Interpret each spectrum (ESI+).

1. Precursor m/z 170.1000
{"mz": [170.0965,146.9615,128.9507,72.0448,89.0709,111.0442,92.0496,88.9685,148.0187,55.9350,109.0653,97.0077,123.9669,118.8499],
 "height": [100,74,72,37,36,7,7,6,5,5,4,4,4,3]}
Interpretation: By mass alone: 89.0709 C3H9N2O+. Eluted at 1.4 min.

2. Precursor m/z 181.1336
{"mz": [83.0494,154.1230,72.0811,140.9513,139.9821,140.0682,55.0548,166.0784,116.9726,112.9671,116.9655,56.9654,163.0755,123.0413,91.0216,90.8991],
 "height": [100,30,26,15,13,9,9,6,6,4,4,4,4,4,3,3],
 "label": ["C5H7O+ (loss of C5H10N2)","C9H16NO+ (loss of HCN)","C4H10N+ (loss of C6H7NO)","","","","C4H7+ (loss of C6H10N2O)","","","","","","","","",""]}
Interpretation: Best ion formula, uncertain: C10H17N2O+. The call may need more than this one scan. (p = 0.71). Eluted at 3.0 min.

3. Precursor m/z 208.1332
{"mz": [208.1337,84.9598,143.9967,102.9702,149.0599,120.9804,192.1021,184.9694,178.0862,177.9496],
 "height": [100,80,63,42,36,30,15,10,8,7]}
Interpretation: Best ion formula, uncertain: C12H18NO2+. Much of the strong signal is not assigned to this ion. Eluted at 3.2 min.

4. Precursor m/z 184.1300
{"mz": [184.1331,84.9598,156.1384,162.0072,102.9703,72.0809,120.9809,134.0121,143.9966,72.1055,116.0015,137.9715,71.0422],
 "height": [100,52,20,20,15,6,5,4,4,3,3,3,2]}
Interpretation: By mass alone: 72.0809 C4H10N+. Eluted at 3.3 min.

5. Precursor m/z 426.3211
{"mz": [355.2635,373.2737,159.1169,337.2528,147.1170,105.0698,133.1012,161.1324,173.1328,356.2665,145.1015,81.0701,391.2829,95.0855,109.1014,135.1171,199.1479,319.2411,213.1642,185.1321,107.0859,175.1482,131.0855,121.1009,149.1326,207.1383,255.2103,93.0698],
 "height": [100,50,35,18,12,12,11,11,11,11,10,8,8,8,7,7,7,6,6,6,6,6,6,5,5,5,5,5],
 "label": ["C24H35O2+ (loss of H9NO3)","C24H37O3+ (loss of 2 H2O + NH3)","C12H15+","C24H33O+ (loss of H11NO4)","C11H15+","C8H9+","C10H13+","C12H17+","C13H17+","","C11H13+","C6H9+","C24H39O4+ (loss of H2O + NH3)","C7H11+","C8H13+","C10H15+","C15H19+","","C16H21+","C14H17+","C8H11+","C13H19+","C10H11+","C9H13+","C11H17+","C13H19O2+","","C7H9+"]}
Interpretation: Likely Muricholic acid, CC(CCC(=O)O)C1CCC2C3C(O)C(O)C4CC(O)CCC4(C)C3CCC12C (C24H40O5, [M+NH4]+). (p = 0.73). Eluted at 4.7 min.
Chance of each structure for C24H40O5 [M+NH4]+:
Muricholic acid, CC(CCC(=O)O)C1CCC2C3C(O)C(O)C4CC(O)CCC4(C)C3CCC12C (73%)
CC(CCC(=O)O)C1CCC2C3C(O)CC4CC(O)CCC4(C)C3C(O)CC12C (5%)
other (22%)

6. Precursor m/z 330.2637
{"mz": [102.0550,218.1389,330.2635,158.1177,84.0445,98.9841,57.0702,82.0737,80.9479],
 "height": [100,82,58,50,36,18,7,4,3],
 "label": ["C4H8NO2+","C10H20NO4+ (loss of C8H16)","C18H36NO4+ precursor","C8H16NO2+ (loss of C10H20O2)","C4H6NO+","","C4H9+","",""]}
Interpretation: Ion C18H36NO4+, likely [M+H]+ of C18H35NO4; structure open. (p = 0.84). Eluted at 5.3 min.

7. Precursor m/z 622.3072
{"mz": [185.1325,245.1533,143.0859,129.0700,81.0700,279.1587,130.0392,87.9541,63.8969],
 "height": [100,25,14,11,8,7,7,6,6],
 "label": ["C14H17+","C16H21O2+","C11H11+","C10H9+","C6H9+","C16H23O4+","","",""]}
Interpretation: Best ion formula, uncertain: C28H48NO14+. (p = 0.76). Eluted at 5.4 min.
Chance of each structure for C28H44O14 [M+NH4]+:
C=C(C(=O)OC)C1CCC2(C)C(OC3OC(CO)C(O)C(O)C3O)CCC(=C)C2C1OC1OC(CO)C(O)C(O)C1O (in silico) (7%)
C=C(C(=O)OC)C1CCC2(C)C(OC3OC(CO)C(OC4OC(CO)C(O)C(O)C4O)C(O)C3O)CCC(=C)C2C1O (in silico) (3%)
other (90%)

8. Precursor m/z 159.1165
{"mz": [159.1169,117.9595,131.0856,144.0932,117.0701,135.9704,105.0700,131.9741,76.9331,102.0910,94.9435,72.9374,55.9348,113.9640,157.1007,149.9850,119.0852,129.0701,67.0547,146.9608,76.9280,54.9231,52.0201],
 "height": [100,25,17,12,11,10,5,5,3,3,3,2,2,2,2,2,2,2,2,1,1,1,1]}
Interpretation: Best ion formula, uncertain: C12H15+. May be an in-source fragment. Eluted at 5.5 min.

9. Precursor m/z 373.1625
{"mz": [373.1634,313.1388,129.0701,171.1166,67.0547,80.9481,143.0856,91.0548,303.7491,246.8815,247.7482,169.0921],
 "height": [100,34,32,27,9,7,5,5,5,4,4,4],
 "label": ["C19H26NaO6+ precursor","","C10H9+","C13H15+","C5H7+","","C11H11+","C7H7+","","","",""]}
Interpretation: Ion C19H26NaO6+, likely [M+Na]+ of C19H26O6; structure open. (p = 0.95). Eluted at 5.7 min.

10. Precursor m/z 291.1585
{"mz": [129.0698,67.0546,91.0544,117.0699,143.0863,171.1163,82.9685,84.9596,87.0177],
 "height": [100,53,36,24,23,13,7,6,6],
 "label": ["C10H9+ (loss of C7H14O4)","C5H7+","C7H7+","C9H9+ (loss of C8H14O4)","C11H11+ (loss of C6H12O4)","C13H15+ (loss of C4H8O4)","","",""]}
Interpretation: Ion C17H23O4+, likely [M+H]+ of C17H22O4; structure open. (p = 0.73). Eluted at 5.7 min.
Chance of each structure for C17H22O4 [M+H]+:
[(Z)-5-acetyloxy-7-phenylhept-2-enyl] acetate, CC(=O)OCC=CCC(CCc1ccccc1)OC(C)=O (10%)
other (90%)

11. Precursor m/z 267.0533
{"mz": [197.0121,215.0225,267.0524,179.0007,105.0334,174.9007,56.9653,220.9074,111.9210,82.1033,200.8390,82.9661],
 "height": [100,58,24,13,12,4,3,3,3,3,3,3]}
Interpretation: Ranked ion formulas (unconfirmed): C9H15O7S+ (score 0.81, explains 67%). If right, neutral C9H14O7S, [M+H]+. Under C9H15O7S+: fragment formulas: 215.0225 C5H11O7S+, 197.0121 C5H9O6S+, 179.0007 C5H7O5S+, 105.0334 C7H5O+. Eluted at 5.8 min.

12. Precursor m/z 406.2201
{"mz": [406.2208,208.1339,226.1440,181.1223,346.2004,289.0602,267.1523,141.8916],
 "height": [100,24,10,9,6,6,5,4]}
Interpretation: Losses from the precursor: C2H4O2 to 346.2004. Ranked ion formulas (unconfirmed): C20H33NNaO6+ (score 0.08, explains 67%). Eluted at 6.0 min.

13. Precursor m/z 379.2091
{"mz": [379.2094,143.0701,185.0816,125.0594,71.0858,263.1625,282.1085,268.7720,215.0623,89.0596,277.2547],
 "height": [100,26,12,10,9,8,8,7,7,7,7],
 "label": ["C19H32NaO6+ precursor","C7H11O3+","C9H13O4+ (loss of C10H19NaO2)","C7H9O2+","C5H11+","C14H24NaO3+ (loss of C5H8O3)","","","","C4H9O2+",""]}
Interpretation: Best ion formula, uncertain: C19H32NaO6+. (p = 0.51). Eluted at 7.0 min.

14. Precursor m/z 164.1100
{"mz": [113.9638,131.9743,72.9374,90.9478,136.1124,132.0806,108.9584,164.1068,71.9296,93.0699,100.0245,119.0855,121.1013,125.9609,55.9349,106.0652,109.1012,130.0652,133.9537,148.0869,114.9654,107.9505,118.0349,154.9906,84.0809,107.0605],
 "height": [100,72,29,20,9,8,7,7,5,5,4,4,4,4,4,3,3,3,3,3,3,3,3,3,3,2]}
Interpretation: Unknown. Eluted at 7.3 min.

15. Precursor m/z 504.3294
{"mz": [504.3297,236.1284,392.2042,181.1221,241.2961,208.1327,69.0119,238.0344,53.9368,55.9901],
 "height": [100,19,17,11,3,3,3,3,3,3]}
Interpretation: Ranked ion formulas (unconfirmed): C27H47NNaO6+ (score 0.14, explains 69%). Eluted at 8.0 min.

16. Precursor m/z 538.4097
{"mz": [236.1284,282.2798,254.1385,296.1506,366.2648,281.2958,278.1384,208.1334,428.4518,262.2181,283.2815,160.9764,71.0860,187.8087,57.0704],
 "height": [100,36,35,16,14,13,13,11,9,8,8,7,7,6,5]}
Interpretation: Ranked ion formulas (unconfirmed): C31H56NO6+ (score 0.90, explains 70%). Under C31H56NO6+: fragments: 366.2648 C21H36NO4+, 296.1506 C15H22NO5+, 282.2798 C18H36NO+, 278.1384 C15H20NO4+, 254.1385 C13H20NO4+, 236.1284 C13H18NO3+, 208.1334 C12H18NO2+, 71.0860 C5H11+, 57.0704 C4H9+. Eluted at 8.5 min.

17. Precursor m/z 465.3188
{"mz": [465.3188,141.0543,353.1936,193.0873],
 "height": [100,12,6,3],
 "label": ["C25H46NaO6+ precursor","C7H9O3+","C17H30NaO6+ (loss of C8H16)",""]}
Interpretation: Best ion formula, uncertain: C25H46NaO6+. (p = 0.56). Eluted at 8.8 min.

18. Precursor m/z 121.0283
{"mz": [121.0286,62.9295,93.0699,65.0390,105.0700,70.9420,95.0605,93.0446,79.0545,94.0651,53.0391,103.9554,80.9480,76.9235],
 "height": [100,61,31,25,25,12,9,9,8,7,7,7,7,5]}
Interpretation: Composition C7H5O2+; not identified further. May be an in-source fragment. Eluted at 9.0 min.

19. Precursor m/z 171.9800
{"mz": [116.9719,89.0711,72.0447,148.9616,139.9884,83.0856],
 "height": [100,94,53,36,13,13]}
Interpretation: Unknown. Eluted at 10.2 min.

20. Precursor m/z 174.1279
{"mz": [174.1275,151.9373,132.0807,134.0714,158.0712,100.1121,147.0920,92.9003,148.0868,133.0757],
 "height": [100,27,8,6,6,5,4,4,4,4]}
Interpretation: Ion C12H16N+, likely [M+H]+ of C12H15N; structure open. Eluted at 11.8 min.

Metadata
Instrument: Q Exactive
Sample: run type: standard; method: C18 reverse phase, positive ESI, Q Exactive
Study: ONR Primary Bile acids
Keywords: GNPS, Metabolomics, Bile acids
MassIVE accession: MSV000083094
